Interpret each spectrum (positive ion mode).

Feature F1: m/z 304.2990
58.0656: 195 "C3H8N+"
91.0543: 555 "C7H7+"
212.2374: 282 "C14H30N+"
304.2994: 999 "precursor"
ID: Likely Benzododecinium, CCCCCCCCCCCC[N+](C)(C)Cc1ccccc1 or a close isomer (C21H38N, [M]+). Confidence 0.70. RT = 4.4 min.
Chance of each structure for C21H38N [M]+: 70% Benzododecinium, CCCCCCCCCCCC[N+](C)(C)Cc1ccccc1; 30% not listed

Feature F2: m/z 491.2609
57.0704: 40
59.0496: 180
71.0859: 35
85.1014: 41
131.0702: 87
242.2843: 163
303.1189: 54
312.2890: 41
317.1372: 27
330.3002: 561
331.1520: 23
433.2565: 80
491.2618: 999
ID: Fragments with one fitting formula: 85.1014 C6H13+, 71.0859 C5H11+, 59.0496 C3H7O+, 57.0704 C4H9+. Candidate ion formulas, none certain: C23H43N2O5S2+, score 0.15. RT = 4.4 min

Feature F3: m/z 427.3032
50.0213: 19
58.8938: 17
69.0698: 24 "C5H9+"
69.9179: 19
71.0861: 31 "C5H11+"
75.0209: 20
81.0701: 55 "C6H9+"
83.0856: 27 "C6H11+"
95.0858: 30 "C7H11+"
109.0648: 26 "C7H9O+"
109.1008: 26 "C8H13+"
115.0366: 345 "C3H8NaO3+"
119.0855: 26 "C9H11+"
121.0285: 28 "C7H5O2+"
121.1013: 29 "C9H13+"
123.1172: 22 "C9H15+"
135.1167: 22 "C10H15+"
140.9306: 23
161.0968: 37 "C11H13O+"
173.1325: 26 "C13H17+"
212.1982: 22
363.1101: 24
366.3312: 29
414.1038: 23
427.3023: 999 "precursor"
ID: C22H44NaO6+; most likely C22H44O6 as [M+Na]+. No structure assigned. A better scan would help confirm this. Confidence 0.88. RT = 4.4 min

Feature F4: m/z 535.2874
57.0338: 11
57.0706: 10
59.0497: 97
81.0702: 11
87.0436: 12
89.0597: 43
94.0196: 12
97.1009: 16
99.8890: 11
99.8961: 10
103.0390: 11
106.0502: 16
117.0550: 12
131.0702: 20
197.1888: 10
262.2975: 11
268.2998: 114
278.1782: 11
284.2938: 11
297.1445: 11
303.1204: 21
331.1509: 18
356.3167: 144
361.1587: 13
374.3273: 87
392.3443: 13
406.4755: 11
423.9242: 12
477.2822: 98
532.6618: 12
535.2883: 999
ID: Tentative composition C27H44NaO9+. A better scan would help confirm this. RT = 4.4 min

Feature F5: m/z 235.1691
57.0704: 166 "C4H9+"
123.0442: 12 "C7H7O2+"
179.1068: 229 "C11H15O2+"
180.1101: 15
235.1694: 999 "precursor"
ID: [M+H]+ of C15H22O2; a weak lead is 3,5-Ditert-butyl-4-hydroxybenzaldehyde, CC(C)(C)c1cc(C=O)cc(C(C)(C)C)c1O or something close to it. Confidence 0.59. RT = 4.4 min.
Chance of each structure for C15H22O2 [M+H]+: 44% 3,5-Ditert-butyl-4-hydroxybenzaldehyde, CC(C)(C)c1cc(C=O)cc(C(C)(C)C)c1O; 6% 3,5-Di-tert-butylsalicylaldehyde, CC(C)(C)c1cc(C=O)c(O)c(C(C)(C)C)c1; 50% not listed

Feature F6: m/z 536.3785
69.0702: 60 "C5H9+"
83.0857: 53 "C6H11+"
97.1012: 44 "C7H13+"
106.0500: 128 "C3H8NO3+"
118.0499: 154 "C4H8NO3+"
268.2997: 777 "C18H38N+"
269.3031: 61
270.2786: 48 "C17H36NO+"
356.3164: 999 "C21H42NO3+"
357.3193: 81
374.3269: 501 "C21H44NO4+"
375.3303: 49
ID: A weak lead: HexCer 21:0;O3, C27H53NO9, [M+H]+. Confidence 0.58. RT = 4.4 min

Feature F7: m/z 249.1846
57.0704: 166 "C4H9+"
137.0598: 73 "C8H9O2+"
162.0431: 50
193.1225: 584 "C12H17O2+"
194.1257: 32
219.1044: 24
222.1858: 38
249.1849: 999 "precursor"
ID: Likely 3',5'-Bis(tert-butyl)-4'-hydroxyacetophenone, CC(=O)c1cc(C(C)(C)C)c(O)c(C(C)(C)C)c1 (C16H24O2, [M+H]+). Confidence 0.74. RT = 4.4 min.
Chance of each structure for C16H24O2 [M+H]+: 74% 3',5'-Bis(tert-butyl)-4'-hydroxyacetophenone, CC(=O)c1cc(C(C)(C)C)c(O)c(C(C)(C)C)c1; 3% 1-(3,5-ditert-butyl-2-hydroxyphenyl)ethanone, CC(=O)c1cc(C(C)(C)C)cc(C(C)(C)C)c1O; 3% 7-tert-butyl-2,2,8-trimethyl-3,4-dihydrochromen-6-ol, Cc1c2c(cc(O)c1C(C)(C)C)CCC(C)(C)O2; 20% not listed

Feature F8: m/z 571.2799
69.0702: 168 "C5H9+"
84.0809: 123 "C5H10N+"
86.0965: 520 "C5H12N+"
112.0758: 597 "C6H10NO+"
135.0441: 112 "C8H7O2+"
140.1071: 88 "C8H14NO+"
149.0236: 51 "C8H5O3+"
166.0864: 141 "C9H12NO2+"
166.1228: 75 "C10H16NO+"
173.0599: 49 "C11H9O2+"
192.1020: 380 "C11H14NO2+"
201.0547: 233 "C12H9O3+"
223.0761: 51 "C15H11O2+"
225.0551: 172 "C14H9O3+"
229.0498: 79 "C13H9O4+"
251.0703: 147 "C16H11O3+"
255.0647: 72 "C15H11O4+"
310.1431: 197 "C19H20NO3+"
319.0968: 56 "C20H15O4+"
336.1593: 208 "C21H22NO3+"
338.1384: 192 "C20H20NO4+"
345.1127: 115 "C22H17O4+"
373.1073: 284 "C23H17O5+"
401.1021: 205 "C24H17O6+"
458.1966: 154 "C28H28NO5+"
486.1913: 999 "C29H28NO6+"
487.1950: 158
ID: [M+H]+ of C34H38N2O6; a weak lead is O=C(C=CC1C(C(=O)N2CCCCC2)C(C=Cc2ccc3c(c2)OCO3)C1c1ccc2c(c1)OCO2)N1CCCCC1 or something close to it. Likely class: Benzodioxoles. Confidence 0.52. RT = 4.5 min.
Chance of each structure for C34H38N2O6 [M+H]+: 14% O=C(C1C=CC(c2ccc3c(c2)OCO3)C(C=Cc2ccc3c(c2)OCO3)C1C(=O)N1CCCCC1)N1CCCCC1; 5% O=C(C1C=CC(c2ccc3c(c2)OCO3)C(C(=O)N2CCCCC2)C1C=Cc1ccc2c(c1)OCO2)N1CCCCC1; 3% O=C(C=CC1C(C(=O)N2CCCCC2)C(C=Cc2ccc3c(c2)OCO3)C1c1ccc2c(c1)OCO2)N1CCCCC1; 3% O=C(C=CC1C(C(=O)N2CCCCC2)C=CC(c2ccc3c(c2)OCO3)C1c1ccc2c(c1)OCO2)N1CCCCC1; 75% not listed

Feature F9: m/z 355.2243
55.0547: 382 "C4H7+"
57.0704: 718 "C4H9+"
59.0496: 88 "C3H7O+"
69.0702: 109 "C5H9+"
73.0286: 76 "C3H5O2+"
81.0700: 91 "C6H9+"
83.0857: 322 "C6H11+"
89.0599: 151 "C4H9O2+"
93.0700: 68 "C7H9+"
95.0857: 140 "C7H11+"
97.1013: 42 "C7H13+"
98.9844: 216 "H4O4P+"
101.0962: 385 "C6H13O+"
109.1011: 216 "C8H13+"
121.0647: 139 "C8H9O+"
123.1170: 89 "C9H15+"
124.9999: 77 "C2H6O4P+"
133.0858: 84 "C6H13O3+"
143.0104: 152 "C2H8O5P+"
165.0909: 102 "C10H13O2+"
199.0731: 999 "C6H16O5P+"
227.1282: 177
234.2223: 97
255.1359: 242 "C10H24O5P+"
294.2428: 95
299.1612: 100 "C12H28O6P+"
308.8988: 115
315.1898: 107
355.2246: 132 "precursor"
ID: C16H36O6P+; most likely C16H35O6P as [M+H]+. No structure assigned. Confidence 0.88. RT = 4.5 min.
Chance of each structure for C16H35O6P [M+H]+: 21% CCCCOCCOP(=O)(OCCCC)OCCOCCCC (in silico); 79% not listed

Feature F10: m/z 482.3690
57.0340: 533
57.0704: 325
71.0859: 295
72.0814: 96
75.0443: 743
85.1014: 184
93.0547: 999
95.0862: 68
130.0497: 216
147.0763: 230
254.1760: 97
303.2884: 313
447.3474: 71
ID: Candidate ion formulas, none certain: C24H52NO8+, score 0.66. Under C24H52NO8+: assigned ions: 303.2884 C18H39O3+, 254.1760 C14H24NO3+, 95.0862 C7H11+, 93.0547 C3H9O3+, 85.1014 C6H13+, 75.0443 C3H7O2+, 71.0859 C5H11+, 57.0704 C4H9+, 57.0340 C3H5O+. RT = 4.5 min

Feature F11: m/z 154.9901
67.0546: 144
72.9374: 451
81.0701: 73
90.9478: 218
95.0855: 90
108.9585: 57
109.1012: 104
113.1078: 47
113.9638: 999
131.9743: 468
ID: Likely inorganic or metal-containing ion. Confidence 0.80. RT = 4.5 min

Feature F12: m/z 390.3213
55.0548: 44 "C4H7+"
57.0703: 83 "C4H9+"
60.0448: 150 "C2H6NO+"
67.0546: 120 "C5H7+"
69.0703: 64 "C5H9+"
70.0655: 46 "C4H8N+"
71.0859: 81 "C5H11+"
81.0701: 158 "C6H9+"
83.0857: 96 "C6H11+"
95.0856: 205 "C7H11+"
97.1013: 65 "C7H13+"
106.0500: 609 "C3H8NO3+"
109.1013: 123 "C8H13+"
123.1170: 45 "C9H15+"
130.0501: 59 "C5H8NO3+"
148.0607: 74 "C5H10NO4+"
149.0235: 398
167.0342: 53
254.2847: 92 "C17H36N+"
266.2841: 392 "C18H36N+"
284.2946: 180 "C18H38NO+"
354.2998: 122 "C21H40NO3+"
372.3113: 999 "C21H42NO4+"
373.3148: 83
ID: A weak lead: Cer 21:0;O4, C21H43NO5, [M+H]+. Confidence 0.73. RT = 4.5 min

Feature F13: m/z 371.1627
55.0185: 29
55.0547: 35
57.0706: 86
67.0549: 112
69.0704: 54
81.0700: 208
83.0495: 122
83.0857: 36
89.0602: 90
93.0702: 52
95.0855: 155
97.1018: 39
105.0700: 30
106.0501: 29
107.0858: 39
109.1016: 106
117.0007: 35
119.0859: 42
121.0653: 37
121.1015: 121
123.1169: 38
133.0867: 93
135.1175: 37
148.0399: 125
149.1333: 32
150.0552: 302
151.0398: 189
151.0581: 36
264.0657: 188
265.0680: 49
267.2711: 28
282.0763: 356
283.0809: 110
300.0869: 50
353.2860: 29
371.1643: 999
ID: Fragments with one fitting formula: 149.1333 C11H17+, 135.1175 C10H15+, 133.0867 C6H13O3+, 123.1169 C9H15+, 121.1015 C9H13+, 121.0653 C8H9O+, 119.0859 C9H11+, 109.1016 C8H13+, 107.0858 C8H11+, 106.0501 C3H8NO3+, 105.0700 C8H9+, 97.1018 C7H13+, 95.0855 C7H11+, 93.0702 C7H9+, 89.0602 C4H9O2+, 83.0857 C6H11+, 83.0495 C5H7O+, 81.0700 C6H9+, 69.0704 C5H9+, 67.0549 C5H7+, 57.0706 C4H9+, 55.0547 C4H7+, 55.0185 C3H3O+. RT = 4.5 min

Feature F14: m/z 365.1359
57.0704: 6 "C4H9+"
69.0702: 8 "C5H9+"
71.0859: 10 "C5H11+"
71.9462: 5
81.0702: 23 "C6H9+"
93.0700: 8 "C7H9+"
95.0856: 27 "C7H11+"
107.0850: 6 "C8H11+"
109.1015: 7 "C8H13+"
121.1015: 12 "C9H13+"
127.1124: 6 "C8H15O+"
133.1004: 7 "C10H13+"
175.1480: 7 "C13H19+"
196.0744: 6
200.0003: 6
243.0990: 26 "C13H16NaO3+"
347.2577: 8
365.1363: 999 "precursor"
ID: Tentative composition C20H22NaO5+. Confidence 0.79. RT = 4.5 min

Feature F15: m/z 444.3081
55.0548: 171 "C4H7+"
57.0704: 413 "C4H9+"
59.0496: 65 "C3H7O+"
83.0857: 225 "C6H11+"
89.0599: 63 "C4H9O2+"
98.9843: 72 "H4O4P+"
101.0962: 364 "C6H13O+"
143.0105: 118 "C2H8O5P+"
199.0731: 999 "C6H16O5P+"
299.1615: 846 "C12H28O6P+"
399.2512: 410 "C18H40O7P+"
ID: C20H47NO7P+; most likely C20H43O7P as [M+NH4]+. No structure assigned. Confidence 0.88. RT = 4.6 min

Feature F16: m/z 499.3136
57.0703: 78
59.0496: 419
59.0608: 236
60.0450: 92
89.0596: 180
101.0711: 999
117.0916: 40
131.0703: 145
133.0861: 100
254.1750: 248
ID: Fragments with one fitting formula: 133.0861 C6H13O3+, 131.0703 C6H11O3+, 101.0711 C4H9N2O+, 89.0596 C4H9O2+, 60.0450 C2H6NO+, 59.0608 C2H7N2+, 59.0496 C3H7O+, 57.0703 C4H9+. Candidate ion formulas, none certain: C22H48N2O8P+, score 0.24. RT = 4.6 min

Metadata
Source given for the study: environmental samples
Instrument: Q Exactive
Preparation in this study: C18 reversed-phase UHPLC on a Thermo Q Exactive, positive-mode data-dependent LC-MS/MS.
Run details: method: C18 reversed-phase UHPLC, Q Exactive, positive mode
Dataset: EMP 500 Metabolomics
